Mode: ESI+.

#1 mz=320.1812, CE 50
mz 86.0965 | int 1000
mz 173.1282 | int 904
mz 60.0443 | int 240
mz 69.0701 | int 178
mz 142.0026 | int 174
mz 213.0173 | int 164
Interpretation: Likely formula C13H25N3O6 ([M+H]+, ion C13H26N3O6+). Likely class: Polypeptides. Confidence 0.95. Retention time: 8.2 min.
Ranked candidates for C13H25N3O6 [M+H]+: Ser-Ile-Thr, CCC(C)C(NC(=O)C(N)CO)C(=O)NC(C(=O)O)C(C)O 0.30 | Ser-Leu-Thr, CC(C)CC(NC(=O)C(N)CO)C(=O)NC(C(=O)O)C(C)O 0.07 | something else 0.63
Assigned peaks: 60.0443 C2H6NO+ | 69.0701 C5H9+ | 86.0965 C5H12N+ | 173.1282 C8H17N2O2+

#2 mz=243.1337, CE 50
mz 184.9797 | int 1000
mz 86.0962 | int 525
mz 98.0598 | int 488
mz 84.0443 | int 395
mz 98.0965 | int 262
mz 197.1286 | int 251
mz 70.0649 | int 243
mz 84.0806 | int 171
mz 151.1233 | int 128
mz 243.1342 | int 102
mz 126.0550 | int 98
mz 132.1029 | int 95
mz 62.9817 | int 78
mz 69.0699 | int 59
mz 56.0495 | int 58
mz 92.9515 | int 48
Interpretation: Likely formula C11H18N2O4 ([M+H]+, ion C11H19N2O4+). Confidence 0.77. Retention time: 8.2 min.
Assigned peaks: 56.0495 C3H6N+ | 69.0699 C5H9+ | 70.0649 C4H8N+ | 84.0443 C4H6NO+ | 84.0806 C5H10N+ | 86.0962 C5H12N+ | 98.0598 C5H8NO+ | 98.0965 C6H12N+ | 126.0550 C6H8NO2+ | 151.1233 C9H15N2+ | 197.1286 C10H17N2O2+ | 243.1342 C11H19N2O4+ precursor

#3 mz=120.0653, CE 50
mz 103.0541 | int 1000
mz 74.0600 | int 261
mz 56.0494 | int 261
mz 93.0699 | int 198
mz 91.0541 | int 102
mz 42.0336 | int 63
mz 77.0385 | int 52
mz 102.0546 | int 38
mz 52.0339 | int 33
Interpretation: The ion is C4H10NO3+. The spectrum may be mixed. Retention time: 8.2 min.

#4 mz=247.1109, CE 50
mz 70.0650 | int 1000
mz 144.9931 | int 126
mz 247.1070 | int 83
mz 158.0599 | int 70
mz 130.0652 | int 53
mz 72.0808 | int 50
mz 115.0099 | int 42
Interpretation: Tentatively Methionylproline, CSCCC(N)C(=O)N1CCCC1C(=O)O or a related isomer (C10H18N2O3S, [M+H]+). Likely class: Carboxylic acids and derivatives. Confidence 0.70. Retention time: 8.2 min.
Ranked candidates for C10H18N2O3S [M+H]+: Methionylproline, CSCCC(N)C(=O)N1CCCC1C(=O)O 0.70 | Prolyl-Methionine, CSCCC(NC(=O)C1CCCN1)C(=O)O 0.04 | something else 0.26
Assigned peaks: 70.0650 C4H8N+ | 72.0808 C4H10N+ | 130.0652 C9H8N+

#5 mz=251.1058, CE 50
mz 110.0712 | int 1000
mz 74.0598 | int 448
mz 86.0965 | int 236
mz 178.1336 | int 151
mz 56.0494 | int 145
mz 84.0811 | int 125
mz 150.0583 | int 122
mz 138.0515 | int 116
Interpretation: Best ion formula, uncertain: C9H19N2O4S+. The spectrum may be mixed. Retention time: 8.2 min.

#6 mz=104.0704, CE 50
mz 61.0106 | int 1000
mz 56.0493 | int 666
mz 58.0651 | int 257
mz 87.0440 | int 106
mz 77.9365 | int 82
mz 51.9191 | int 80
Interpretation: Likely formula C4H9NO2 ([M+H]+, ion C4H10NO2+). Confidence 0.85. Retention time: 8.2 min.
Ranked candidates for C4H9NO2 [M+H]+: (3-aminooxetan-3-yl)methanol, NC1(CO)COC1 0.11 | something else 0.89
Assigned peaks: 56.0493 C3H6N+ | 58.0651 C3H8N+ | 87.0440 C4H7O2+

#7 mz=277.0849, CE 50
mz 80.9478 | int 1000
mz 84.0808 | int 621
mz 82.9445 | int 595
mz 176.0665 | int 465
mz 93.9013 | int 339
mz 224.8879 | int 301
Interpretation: The ion is C10H17N2O5S+. This scan alone may not settle the call. Much of the strong signal is not assigned to this ion. Retention time: 8.2 min.

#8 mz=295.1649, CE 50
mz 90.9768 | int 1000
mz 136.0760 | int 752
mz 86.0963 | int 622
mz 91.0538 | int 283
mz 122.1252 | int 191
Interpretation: Likely formula C15H22N2O4 ([M+H]+, ion C15H23N2O4+). Confidence 0.97. Retention time: 8.2 min.
Ranked candidates for C15H22N2O4 [M+H]+: H-Tyr-Ile-OH, CCC(C)C(NC(=O)C(N)Cc1ccc(O)cc1)C(=O)O 0.06 | H-Tyr-Leu-OH, CC(C)CC(NC(=O)C(N)Cc1ccc(O)cc1)C(=O)O 0.06 | H-Leu-Tyr-OH, CC(C)CC(N)C(=O)NC(Cc1ccc(O)cc1)C(=O)O 0.03 | something else 0.85
Assigned peaks: 86.0963 C5H12N+ | 91.0538 C7H7+ | 136.0760 C8H10NO+

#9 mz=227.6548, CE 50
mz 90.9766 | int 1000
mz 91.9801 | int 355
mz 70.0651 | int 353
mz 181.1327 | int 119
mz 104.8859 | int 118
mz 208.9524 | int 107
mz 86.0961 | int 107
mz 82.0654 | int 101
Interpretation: Formula: undetermined. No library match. The spectrum may be mixed. Retention time: 8.2 min.

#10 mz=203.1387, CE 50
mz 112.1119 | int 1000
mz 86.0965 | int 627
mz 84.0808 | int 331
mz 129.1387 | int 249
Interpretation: Likely formula C9H18N2O3 ([M+H]+, ion C9H19N2O3+). Confidence 0.72. Retention time: 8.2 min.
Assigned peaks: 84.0808 C5H10N+ | 86.0965 C5H12N+ | 112.1119 C7H14N+ | 129.1387 C7H17N2+

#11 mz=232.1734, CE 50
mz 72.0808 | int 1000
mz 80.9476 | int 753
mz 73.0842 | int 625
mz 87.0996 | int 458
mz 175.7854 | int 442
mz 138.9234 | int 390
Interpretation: The ion is C11H23N2O3+. What was isolated is the M+1 isotope of that ion. The spectrum may be mixed. Retention time: 8.2 min.

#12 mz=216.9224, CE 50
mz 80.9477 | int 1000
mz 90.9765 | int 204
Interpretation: Reads as salt cluster ion (C2O2ClF3Na3+). Confidence 0.97. Retention time: 8.2 min.

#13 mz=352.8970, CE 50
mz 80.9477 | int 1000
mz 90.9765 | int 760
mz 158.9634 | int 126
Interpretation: Reads as inorganic or metal-containing ion. Confidence 0.80. Retention time: 8.3 min.

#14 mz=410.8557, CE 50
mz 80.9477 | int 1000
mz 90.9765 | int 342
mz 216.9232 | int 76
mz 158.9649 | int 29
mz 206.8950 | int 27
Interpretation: Reads as inorganic or metal-containing ion. Confidence 0.80. Retention time: 8.3 min.

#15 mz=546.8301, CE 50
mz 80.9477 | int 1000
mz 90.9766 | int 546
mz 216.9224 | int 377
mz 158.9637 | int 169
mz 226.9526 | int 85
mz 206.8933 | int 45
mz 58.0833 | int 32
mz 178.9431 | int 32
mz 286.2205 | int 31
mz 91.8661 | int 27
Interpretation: Reads as inorganic or metal-containing ion. Confidence 0.80. Retention time: 8.3 min.

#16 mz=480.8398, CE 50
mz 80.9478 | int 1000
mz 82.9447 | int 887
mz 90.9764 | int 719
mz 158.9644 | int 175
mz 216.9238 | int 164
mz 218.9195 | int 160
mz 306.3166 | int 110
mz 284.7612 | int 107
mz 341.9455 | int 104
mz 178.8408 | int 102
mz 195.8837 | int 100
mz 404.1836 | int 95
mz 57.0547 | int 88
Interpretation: Reads as inorganic or metal-containing ion. Confidence 0.80. Retention time: 8.3 min.

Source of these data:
Species: Escherichia coli
Acquired on: Thermo Orbitrap Exploris 240
Treatment: untreated growth control
Material: culture supernatant
Strain: clinical isolate
Time: 4 h
Title: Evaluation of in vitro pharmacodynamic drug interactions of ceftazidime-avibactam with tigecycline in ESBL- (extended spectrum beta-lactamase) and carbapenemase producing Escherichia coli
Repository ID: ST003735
